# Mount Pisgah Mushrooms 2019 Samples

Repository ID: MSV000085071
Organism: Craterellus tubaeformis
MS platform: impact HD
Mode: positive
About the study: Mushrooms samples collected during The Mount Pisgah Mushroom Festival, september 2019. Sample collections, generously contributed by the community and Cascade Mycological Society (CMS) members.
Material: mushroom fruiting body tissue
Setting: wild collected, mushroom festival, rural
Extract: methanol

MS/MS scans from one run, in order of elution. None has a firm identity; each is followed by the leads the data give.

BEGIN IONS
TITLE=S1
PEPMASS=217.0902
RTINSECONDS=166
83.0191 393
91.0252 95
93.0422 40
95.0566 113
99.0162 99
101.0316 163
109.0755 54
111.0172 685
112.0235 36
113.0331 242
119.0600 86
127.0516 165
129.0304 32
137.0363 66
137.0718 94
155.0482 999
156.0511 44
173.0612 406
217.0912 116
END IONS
No confident match or formula.

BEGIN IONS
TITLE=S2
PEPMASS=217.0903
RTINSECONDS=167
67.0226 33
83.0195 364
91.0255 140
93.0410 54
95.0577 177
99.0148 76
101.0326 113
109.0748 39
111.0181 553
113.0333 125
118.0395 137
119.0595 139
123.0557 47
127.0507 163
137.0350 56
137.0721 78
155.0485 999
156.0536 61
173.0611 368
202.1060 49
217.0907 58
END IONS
No annotation.

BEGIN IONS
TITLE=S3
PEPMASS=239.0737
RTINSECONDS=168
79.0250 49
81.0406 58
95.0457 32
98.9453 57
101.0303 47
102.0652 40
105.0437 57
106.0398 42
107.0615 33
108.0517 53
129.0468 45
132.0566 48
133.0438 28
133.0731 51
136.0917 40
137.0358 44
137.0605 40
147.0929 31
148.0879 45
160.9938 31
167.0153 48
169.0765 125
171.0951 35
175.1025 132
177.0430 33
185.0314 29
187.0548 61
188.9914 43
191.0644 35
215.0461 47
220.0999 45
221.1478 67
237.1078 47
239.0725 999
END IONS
Low-mass fragments fit 137.0605 C8H9O2+.

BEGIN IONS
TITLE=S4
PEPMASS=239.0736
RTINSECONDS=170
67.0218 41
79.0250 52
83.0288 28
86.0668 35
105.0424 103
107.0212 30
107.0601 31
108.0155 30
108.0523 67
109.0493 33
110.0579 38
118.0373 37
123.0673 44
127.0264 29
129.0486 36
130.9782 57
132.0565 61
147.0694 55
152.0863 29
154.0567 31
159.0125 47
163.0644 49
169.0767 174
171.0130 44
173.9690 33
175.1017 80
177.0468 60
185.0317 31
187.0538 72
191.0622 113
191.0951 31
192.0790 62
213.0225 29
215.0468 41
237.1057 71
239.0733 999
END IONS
Low-mass fragments fit 109.0493 C3H9O4+.

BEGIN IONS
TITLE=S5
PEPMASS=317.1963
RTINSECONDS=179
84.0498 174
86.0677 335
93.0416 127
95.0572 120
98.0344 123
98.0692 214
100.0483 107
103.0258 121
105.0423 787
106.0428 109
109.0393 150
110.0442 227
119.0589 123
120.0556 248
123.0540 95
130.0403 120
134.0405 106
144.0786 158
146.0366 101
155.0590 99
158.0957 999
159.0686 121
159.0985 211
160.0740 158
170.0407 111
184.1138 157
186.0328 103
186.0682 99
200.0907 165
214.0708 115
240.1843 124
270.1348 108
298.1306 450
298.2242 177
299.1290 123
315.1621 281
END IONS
Low-mass fragments fit 158.0957 C11H12N+, 120.0556 C6H6N3+, 109.0393 C5H5N2O+, 98.0344 C3H4N3O+.

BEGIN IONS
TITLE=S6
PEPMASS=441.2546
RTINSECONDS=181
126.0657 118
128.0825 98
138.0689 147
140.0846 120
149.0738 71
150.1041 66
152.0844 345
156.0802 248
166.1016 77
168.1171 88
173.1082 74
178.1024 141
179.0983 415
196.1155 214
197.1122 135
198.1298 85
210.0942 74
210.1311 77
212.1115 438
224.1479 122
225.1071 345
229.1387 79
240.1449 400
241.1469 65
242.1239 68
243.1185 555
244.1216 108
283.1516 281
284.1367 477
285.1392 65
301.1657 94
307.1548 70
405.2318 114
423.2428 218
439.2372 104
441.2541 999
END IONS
Mass differences fit H2O to 423.2428, 2 H2O to 405.2318. Low-mass fragments fit 156.0802 C11H10N+, 126.0657 C5H8N3O+.

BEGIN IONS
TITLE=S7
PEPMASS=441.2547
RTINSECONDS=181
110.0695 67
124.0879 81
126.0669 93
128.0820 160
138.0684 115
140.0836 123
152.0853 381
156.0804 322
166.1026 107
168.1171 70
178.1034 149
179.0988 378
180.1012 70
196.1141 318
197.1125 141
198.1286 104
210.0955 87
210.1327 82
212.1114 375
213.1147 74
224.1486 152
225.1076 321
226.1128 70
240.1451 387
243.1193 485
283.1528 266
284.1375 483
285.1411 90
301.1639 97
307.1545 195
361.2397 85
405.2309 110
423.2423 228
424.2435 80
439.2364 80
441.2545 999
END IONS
Mass differences fit H2O to 423.2423, 2 H2O to 405.2309. Low-mass fragments fit 156.0804 C11H10N+.

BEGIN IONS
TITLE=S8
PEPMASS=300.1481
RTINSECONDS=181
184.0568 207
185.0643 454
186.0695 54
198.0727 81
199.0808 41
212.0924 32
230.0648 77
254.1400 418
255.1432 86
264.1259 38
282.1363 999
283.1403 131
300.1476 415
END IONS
Ion formula probably C14H23ClN3O2+.

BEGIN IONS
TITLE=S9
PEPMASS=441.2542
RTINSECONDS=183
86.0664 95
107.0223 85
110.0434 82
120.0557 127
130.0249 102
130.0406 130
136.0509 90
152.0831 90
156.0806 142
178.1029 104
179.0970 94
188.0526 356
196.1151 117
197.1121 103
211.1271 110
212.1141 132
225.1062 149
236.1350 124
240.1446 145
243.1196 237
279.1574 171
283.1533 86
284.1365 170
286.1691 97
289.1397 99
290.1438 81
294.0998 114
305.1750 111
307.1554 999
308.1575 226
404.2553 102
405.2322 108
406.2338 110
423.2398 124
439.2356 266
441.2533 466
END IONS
Mass differences fit 2 H2O to 405.2322. Low-mass fragments fit 156.0806 C11H10N+.

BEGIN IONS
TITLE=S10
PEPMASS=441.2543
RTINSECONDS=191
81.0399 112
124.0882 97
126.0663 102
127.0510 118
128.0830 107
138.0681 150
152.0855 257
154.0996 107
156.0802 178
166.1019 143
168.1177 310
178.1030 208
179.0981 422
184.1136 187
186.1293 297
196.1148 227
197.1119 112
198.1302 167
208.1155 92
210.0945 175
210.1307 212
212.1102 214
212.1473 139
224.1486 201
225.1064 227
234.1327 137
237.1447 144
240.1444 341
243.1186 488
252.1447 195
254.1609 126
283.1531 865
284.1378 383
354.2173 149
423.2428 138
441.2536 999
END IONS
Mass differences fit H2O to 423.2428. Low-mass fragments fit 156.0802 C11H10N+.

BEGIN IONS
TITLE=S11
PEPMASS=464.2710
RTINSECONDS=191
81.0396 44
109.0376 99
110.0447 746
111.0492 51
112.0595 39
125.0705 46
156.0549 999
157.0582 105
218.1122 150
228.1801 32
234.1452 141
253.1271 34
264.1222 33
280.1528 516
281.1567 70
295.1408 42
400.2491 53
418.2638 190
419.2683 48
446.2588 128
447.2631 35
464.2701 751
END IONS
Mass differences fit H2O to 446.2588, CH2O2 to 418.2638. Low-mass fragments fit 156.0549 C9H6N3+.

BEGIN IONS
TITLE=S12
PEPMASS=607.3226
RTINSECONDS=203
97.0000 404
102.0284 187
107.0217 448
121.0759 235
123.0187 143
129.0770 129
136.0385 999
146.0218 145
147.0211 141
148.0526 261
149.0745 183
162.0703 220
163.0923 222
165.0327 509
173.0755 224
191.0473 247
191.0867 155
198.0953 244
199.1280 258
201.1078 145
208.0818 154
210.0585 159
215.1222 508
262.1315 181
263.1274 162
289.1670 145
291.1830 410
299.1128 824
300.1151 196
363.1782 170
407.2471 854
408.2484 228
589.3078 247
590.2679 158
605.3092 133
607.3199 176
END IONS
Low-mass fragments fit 123.0187 C5H3N2O2+, 121.0759 C7H9N2+.

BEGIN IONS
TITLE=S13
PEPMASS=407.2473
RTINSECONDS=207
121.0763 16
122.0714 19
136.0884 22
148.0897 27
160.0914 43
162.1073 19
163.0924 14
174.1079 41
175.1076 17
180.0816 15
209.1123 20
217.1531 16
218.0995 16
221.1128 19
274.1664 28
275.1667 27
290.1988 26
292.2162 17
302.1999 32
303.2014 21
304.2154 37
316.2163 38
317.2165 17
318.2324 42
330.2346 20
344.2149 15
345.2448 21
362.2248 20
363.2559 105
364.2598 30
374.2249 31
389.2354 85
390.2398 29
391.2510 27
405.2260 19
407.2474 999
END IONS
Mass differences fit H2O to 389.2354, CO2 to 363.2559, CH3NO to 362.2248. Low-mass fragments fit 121.0763 C7H9N2+.

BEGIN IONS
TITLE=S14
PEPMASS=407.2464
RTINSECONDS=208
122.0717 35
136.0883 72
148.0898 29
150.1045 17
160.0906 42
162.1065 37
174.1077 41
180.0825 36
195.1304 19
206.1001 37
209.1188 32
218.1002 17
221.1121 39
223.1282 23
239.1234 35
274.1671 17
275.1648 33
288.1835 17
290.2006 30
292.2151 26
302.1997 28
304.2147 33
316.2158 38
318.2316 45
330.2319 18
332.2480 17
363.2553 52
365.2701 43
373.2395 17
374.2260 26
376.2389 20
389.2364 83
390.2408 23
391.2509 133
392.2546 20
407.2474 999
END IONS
Mass differences fit H2O to 389.2364, CO2 to 363.2553.

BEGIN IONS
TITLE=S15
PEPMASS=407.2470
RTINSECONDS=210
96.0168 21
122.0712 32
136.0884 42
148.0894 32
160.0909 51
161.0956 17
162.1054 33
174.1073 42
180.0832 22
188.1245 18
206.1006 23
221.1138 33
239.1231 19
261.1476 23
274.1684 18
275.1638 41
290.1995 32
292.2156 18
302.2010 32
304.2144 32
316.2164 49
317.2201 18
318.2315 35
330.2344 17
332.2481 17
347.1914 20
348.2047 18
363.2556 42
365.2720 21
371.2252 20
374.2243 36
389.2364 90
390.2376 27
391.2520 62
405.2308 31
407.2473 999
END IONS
Mass differences fit H2O to 389.2364, 2 H2O to 371.2252, CO2 to 363.2556. Low-mass fragments fit 122.0712 C6H8N3+.
